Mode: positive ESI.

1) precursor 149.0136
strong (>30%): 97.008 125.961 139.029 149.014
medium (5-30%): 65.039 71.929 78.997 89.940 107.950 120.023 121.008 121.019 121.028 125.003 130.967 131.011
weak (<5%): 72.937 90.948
Mass differences fit C3H9N to 89.940. No confident formula. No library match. Retention 1.2 min.

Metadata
Organism: Homo sapiens
Method: LC-MS/MS positive, data-dependent MS2 setting IE1
Material: vaginal fluid
Dataset: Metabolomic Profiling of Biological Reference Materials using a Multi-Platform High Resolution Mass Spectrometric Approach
